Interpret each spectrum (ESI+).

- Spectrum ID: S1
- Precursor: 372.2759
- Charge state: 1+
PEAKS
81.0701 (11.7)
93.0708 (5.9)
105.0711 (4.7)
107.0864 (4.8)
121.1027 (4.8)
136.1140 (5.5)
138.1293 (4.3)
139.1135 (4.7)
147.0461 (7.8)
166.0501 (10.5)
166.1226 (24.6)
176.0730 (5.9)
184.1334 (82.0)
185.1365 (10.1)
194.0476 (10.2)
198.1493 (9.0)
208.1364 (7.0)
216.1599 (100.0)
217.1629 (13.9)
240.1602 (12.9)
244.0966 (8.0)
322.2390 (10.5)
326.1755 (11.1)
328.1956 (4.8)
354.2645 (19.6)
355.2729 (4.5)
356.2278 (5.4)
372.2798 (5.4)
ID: Ion formula probably C20H38NO5+. A better scan would help confirm this. (p = 0.70). Elutes at 3.7 min.
Peak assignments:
354.2645 = C20H36NO4+ (H2O lost)
322.2390 = C19H32NO3+ (CH6O2 lost)
240.1602 = C13H22NO3+
216.1599 = C11H22NO3+
198.1493 = C11H20NO2+
184.1334 = C10H18NO2+
166.1226 = C10H16NO+
166.0501 = C8H8NO3+
107.0864 = C8H11+
105.0711 = C8H9+
93.0708 = C7H9+
81.0701 = C6H9+

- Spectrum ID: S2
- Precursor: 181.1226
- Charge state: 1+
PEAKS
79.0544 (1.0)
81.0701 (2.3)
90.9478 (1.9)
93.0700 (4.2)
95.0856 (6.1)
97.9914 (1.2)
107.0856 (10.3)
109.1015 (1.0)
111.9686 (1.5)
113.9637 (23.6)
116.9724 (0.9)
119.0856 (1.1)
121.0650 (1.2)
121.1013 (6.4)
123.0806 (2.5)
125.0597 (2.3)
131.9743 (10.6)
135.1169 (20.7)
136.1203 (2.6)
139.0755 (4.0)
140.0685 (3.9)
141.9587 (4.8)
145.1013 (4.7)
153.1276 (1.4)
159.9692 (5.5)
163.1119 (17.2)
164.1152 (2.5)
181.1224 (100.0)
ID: Likely formula C11H16O2 ([M+H]+, ion C11H17O2+). (p = 0.89). Elutes at 3.8 min.
Peak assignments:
181.1224 = precursor
163.1119 = C11H15O+ (H2O lost)
153.1276 = C10H17O+ (CO lost)
145.1013 = C11H13+ (2 H2O lost)
139.0755 = C8H11O2+ (C3H6 lost)
135.1169 = C10H15+ (CH2O2 lost)
125.0597 = C7H9O2+ (C4H8 lost)
123.0806 = C8H11O+ (C3H6O lost)
121.1013 = C9H13+ (C2H4O2 lost)
121.0650 = C8H9O+ (C3H8O lost)
119.0856 = C9H11+ (C2H6O2 lost)
109.1015 = C8H13+ (C3H4O2 lost)
107.0856 = C8H11+ (C3H6O2 lost)
95.0856 = C7H11+ (C4H6O2 lost)
93.0700 = C7H9+ (C4H8O2 lost)
81.0701 = C6H9+
79.0544 = C6H7+

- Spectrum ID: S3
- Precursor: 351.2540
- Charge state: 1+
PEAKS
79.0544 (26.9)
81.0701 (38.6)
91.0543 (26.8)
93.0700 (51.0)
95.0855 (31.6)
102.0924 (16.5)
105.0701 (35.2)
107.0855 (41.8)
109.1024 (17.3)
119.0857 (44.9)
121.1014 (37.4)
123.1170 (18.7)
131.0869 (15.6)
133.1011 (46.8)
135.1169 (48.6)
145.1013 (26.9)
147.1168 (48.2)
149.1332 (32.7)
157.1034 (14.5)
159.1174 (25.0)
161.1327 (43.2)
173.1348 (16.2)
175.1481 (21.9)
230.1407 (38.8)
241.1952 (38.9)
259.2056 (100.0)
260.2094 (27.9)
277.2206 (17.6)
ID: By mass alone: 161.1327 C12H17+, 159.1174 C12H15+, 149.1332 C11H17+, 147.1168 C11H15+, 145.1013 C11H13+, 135.1169 C10H15+, 133.1011 C10H13+, 123.1170 C9H15+, 121.1014 C9H13+, 119.0857 C9H11+, 109.1024 C8H13+, 107.0855 C8H11+, 105.0701 C8H9+, 102.0924 C5H12NO+, 95.0855 C7H11+, 93.0700 C7H9+, 91.0543 C7H7+, 81.0701 C6H9+, 79.0544 C6H7+. No formula scored well. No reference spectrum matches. Elutes at 4.0 min.

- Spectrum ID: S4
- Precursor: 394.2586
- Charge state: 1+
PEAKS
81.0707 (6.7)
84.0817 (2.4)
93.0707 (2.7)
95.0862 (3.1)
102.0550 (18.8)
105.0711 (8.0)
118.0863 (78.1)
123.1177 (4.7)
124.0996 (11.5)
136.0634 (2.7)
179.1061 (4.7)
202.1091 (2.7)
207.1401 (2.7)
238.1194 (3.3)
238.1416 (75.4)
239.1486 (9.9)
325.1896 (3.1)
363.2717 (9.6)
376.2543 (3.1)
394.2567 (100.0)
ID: Ion formula probably C22H36NO5+. A better scan would help confirm this. Elutes at 3.8 min.

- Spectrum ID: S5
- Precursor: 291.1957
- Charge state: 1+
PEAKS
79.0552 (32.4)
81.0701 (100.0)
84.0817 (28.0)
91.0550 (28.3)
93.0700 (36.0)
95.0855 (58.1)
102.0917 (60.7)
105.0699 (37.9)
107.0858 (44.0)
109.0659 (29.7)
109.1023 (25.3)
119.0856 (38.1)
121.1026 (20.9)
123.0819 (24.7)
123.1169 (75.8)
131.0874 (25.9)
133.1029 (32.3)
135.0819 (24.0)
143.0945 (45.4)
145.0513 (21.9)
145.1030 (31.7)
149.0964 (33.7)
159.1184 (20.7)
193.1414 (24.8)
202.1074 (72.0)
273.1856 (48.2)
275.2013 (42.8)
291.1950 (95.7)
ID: Mass differences fit H2O to 273.1856. By mass alone: 123.1169 C9H15+, 119.0856 C9H11+, 109.1023 C8H13+, 109.0659 C7H9O+, 107.0858 C8H11+, 105.0699 C8H9+, 95.0855 C7H11+, 93.0700 C7H9+, 91.0550 C7H7+, 84.0817 C5H10N+, 81.0701 C6H9+, 79.0552 C6H7+. No formula scored well. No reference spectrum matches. Elutes at 3.9 min.

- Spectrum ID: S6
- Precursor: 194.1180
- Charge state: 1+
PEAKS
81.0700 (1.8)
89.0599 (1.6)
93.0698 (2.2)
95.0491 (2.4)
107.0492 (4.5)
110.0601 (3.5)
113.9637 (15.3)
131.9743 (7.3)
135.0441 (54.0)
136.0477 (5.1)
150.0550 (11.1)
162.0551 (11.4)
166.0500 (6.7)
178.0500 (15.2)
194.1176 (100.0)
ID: Likely formula C11H15NO2 ([M+H]+, ion C11H16NO2+). (p = 0.73). Elutes at 3.8 min.
Peak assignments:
194.1176 = precursor
150.0550 = C8H8NO2+ (C3H8 lost)
135.0441 = C8H7O2+ (C3H9N lost)
110.0601 = C6H8NO+ (C5H8O lost)
107.0492 = C7H7O+ (C4H9NO lost)
95.0491 = C6H7O+ (C5H9NO lost)
93.0698 = C7H9+

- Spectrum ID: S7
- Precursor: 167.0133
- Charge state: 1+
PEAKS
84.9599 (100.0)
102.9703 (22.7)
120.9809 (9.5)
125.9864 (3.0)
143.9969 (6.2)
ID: Likely inorganic or metal-containing ion. (p = 0.80). Elutes at 3.7 min.

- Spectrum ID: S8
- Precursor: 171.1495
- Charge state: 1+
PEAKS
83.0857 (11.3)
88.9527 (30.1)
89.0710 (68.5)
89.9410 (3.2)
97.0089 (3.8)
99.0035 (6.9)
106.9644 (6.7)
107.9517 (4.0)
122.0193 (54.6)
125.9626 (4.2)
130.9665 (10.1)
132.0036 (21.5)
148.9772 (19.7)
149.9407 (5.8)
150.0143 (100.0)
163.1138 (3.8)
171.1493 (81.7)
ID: Ion formula probably C9H19N2O+. This spectrum alone may not be enough to confirm it. Some main peaks are unassigned, so the spectrum may be mixed. Elutes at 3.9 min.

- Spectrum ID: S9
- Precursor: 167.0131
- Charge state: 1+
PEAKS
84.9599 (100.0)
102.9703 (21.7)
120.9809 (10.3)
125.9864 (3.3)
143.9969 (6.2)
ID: Likely inorganic or metal-containing ion. (p = 0.80). Elutes at 3.8 min.

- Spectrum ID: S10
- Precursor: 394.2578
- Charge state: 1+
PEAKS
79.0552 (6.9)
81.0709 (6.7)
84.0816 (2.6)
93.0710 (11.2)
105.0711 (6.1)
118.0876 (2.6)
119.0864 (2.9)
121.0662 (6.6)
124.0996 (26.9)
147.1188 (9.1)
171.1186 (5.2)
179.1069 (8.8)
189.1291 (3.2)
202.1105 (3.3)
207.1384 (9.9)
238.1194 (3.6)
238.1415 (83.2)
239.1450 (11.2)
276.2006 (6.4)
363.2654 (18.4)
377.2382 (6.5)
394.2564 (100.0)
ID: Ion formula probably C20H37NNaO5+. This ion alone may not settle the call. (p = 0.68). Elutes at 3.9 min.
Peak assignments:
394.2564 = precursor
238.1415 = C11H21NNaO3+
207.1384 = C13H19O2+
179.1069 = C11H15O2+
105.0711 = C8H9+
93.0710 = C7H9+
81.0709 = C6H9+
79.0552 = C6H7+

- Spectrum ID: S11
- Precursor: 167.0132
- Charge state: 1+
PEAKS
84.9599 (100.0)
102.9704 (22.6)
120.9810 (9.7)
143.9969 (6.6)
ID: Likely inorganic or metal-containing ion. (p = 0.80). Elutes at 3.9 min.

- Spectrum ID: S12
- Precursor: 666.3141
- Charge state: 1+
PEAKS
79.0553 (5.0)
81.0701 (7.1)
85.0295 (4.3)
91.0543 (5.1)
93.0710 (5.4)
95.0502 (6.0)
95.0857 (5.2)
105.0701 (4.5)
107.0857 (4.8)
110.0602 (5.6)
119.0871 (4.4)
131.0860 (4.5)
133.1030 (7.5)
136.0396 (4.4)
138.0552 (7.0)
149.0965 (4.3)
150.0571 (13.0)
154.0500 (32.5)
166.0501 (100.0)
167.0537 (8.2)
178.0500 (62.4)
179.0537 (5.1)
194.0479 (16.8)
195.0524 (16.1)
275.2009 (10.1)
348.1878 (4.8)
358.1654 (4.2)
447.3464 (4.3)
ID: By mass alone: 95.0857 C7H11+, 95.0502 C6H7O+, 93.0710 C7H9+, 91.0543 C7H7+, 81.0701 C6H9+. No formula scored well. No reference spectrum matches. Elutes at 3.9 min.

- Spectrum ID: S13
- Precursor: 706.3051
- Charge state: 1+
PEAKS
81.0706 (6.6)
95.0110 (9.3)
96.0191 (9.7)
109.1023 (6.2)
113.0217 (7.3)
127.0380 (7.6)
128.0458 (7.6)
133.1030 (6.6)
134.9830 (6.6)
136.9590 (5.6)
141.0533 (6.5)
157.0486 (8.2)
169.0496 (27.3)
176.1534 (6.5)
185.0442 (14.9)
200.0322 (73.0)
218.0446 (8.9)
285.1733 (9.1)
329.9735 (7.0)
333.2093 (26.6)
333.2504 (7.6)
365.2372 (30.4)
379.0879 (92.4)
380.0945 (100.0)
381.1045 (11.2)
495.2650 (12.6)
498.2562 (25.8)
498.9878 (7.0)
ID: By mass alone: 109.1023 C8H13+, 81.0706 C6H9+. No formula scored well. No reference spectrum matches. Elutes at 3.9 min.

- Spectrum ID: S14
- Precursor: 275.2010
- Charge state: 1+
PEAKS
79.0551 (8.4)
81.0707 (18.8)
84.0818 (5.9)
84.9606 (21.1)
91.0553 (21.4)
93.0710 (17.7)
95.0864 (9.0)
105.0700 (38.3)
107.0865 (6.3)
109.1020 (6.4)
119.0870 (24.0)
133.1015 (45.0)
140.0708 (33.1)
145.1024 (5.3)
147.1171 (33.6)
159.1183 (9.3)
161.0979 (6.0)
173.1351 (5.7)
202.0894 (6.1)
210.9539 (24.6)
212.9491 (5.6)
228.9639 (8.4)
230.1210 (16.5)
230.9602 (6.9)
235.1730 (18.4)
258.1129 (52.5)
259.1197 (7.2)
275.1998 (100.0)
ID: By mass alone: 147.1171 C11H15+, 145.1024 C11H13+, 133.1015 C10H13+, 109.1020 C8H13+, 107.0865 C8H11+, 105.0700 C8H9+, 95.0864 C7H11+, 93.0710 C7H9+, 91.0553 C7H7+, 84.0818 C5H10N+, 81.0707 C6H9+, 79.0551 C6H7+. No formula scored well. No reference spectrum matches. Elutes at 3.7 min.

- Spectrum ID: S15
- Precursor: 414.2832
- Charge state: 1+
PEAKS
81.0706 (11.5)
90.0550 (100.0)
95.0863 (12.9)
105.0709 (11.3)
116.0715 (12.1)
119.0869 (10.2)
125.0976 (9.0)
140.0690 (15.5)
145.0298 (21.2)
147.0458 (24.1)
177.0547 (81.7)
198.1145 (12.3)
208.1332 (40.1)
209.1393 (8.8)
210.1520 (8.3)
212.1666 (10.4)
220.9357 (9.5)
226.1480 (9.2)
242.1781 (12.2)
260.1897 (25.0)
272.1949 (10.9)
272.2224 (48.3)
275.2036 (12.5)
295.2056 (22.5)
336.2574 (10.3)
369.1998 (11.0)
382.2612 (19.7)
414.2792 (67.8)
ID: By mass alone: 116.0715 C5H10NO2+, 105.0709 C8H9+, 95.0863 C7H11+, 90.0550 C3H8NO2+, 81.0706 C6H9+. No formula scored well. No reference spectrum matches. Elutes at 3.8 min.

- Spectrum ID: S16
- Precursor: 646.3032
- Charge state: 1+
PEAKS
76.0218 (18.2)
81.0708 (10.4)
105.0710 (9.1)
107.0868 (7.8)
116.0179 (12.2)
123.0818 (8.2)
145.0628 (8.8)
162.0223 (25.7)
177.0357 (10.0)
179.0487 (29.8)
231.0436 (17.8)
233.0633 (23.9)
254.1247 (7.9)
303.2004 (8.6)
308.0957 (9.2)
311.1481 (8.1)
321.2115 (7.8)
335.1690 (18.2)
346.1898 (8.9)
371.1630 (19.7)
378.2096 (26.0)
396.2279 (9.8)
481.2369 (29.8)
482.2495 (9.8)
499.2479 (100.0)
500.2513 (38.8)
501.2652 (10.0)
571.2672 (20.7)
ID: By mass alone: 107.0868 C8H11+, 105.0710 C8H9+, 81.0708 C6H9+. Candidate ion formulas, none certain: C32H49NNaO9S+, score 0.12. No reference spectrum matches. Elutes at 3.7 min.

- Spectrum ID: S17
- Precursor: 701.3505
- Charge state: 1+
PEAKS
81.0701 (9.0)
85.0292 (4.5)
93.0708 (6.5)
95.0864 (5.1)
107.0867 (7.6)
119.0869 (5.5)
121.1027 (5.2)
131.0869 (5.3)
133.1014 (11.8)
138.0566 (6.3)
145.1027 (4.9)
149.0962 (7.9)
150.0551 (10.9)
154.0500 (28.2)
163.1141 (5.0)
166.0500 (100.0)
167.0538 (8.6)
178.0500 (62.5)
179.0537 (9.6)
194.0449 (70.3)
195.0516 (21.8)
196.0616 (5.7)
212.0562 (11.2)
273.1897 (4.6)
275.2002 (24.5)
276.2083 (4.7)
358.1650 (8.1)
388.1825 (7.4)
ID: Candidate ion formulas, none certain: C40H47F2N4O5+, score 0.60. The first would be C40H46F2N4O5 as [M+H]+. Under C40H47F2N4O5+: assigned ions: 358.1650 C20H24NO5+, 273.1897 C13H23F2N4+, 212.0562 C9H10NO5+, 163.1141 C8H16FO2+, 145.1027 C8H14FO+, 138.0566 C4H9FNO3+, 131.0869 C7H12FO+, 121.1027 C6H14FO+, 119.0869 C6H12FO+, 95.0864 C7H11+, 85.0292 C4H5O2+, 81.0701 C6H9+. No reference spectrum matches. Elutes at 3.8 min.

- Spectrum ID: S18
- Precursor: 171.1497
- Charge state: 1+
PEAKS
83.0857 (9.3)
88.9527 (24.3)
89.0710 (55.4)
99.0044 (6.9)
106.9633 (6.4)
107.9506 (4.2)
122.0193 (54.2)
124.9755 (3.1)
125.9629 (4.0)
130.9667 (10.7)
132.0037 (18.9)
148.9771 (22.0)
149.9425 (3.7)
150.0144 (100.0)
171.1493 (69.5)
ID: Ion formula probably C9H19N2O+. This spectrum alone may not be enough to confirm it. Some main peaks are unassigned, so the spectrum may be mixed. Elutes at 3.7 min.

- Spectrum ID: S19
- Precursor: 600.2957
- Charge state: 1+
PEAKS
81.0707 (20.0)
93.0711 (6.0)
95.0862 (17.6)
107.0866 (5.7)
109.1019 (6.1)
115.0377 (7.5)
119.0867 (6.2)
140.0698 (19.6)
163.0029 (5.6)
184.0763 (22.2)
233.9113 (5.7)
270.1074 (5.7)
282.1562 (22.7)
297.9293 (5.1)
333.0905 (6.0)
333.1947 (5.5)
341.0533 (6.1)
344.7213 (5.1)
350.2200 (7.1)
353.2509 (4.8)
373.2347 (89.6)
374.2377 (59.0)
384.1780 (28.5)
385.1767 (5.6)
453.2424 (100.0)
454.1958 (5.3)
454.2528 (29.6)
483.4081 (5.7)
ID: By mass alone: 119.0867 C9H11+, 109.1019 C8H13+, 107.0866 C8H11+, 95.0862 C7H11+, 93.0711 C7H9+, 81.0707 C6H9+. No formula scored well. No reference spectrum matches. Elutes at 4.0 min.

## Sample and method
Sample origin: Zea mays
Instrument: Q-Exactive
Preparation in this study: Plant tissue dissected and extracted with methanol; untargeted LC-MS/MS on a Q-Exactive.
Sample metadata: material: corn plant tissue; treatment: untreated control; extract: methanol
Dataset: Corn-Bacillus Interaction V
Repository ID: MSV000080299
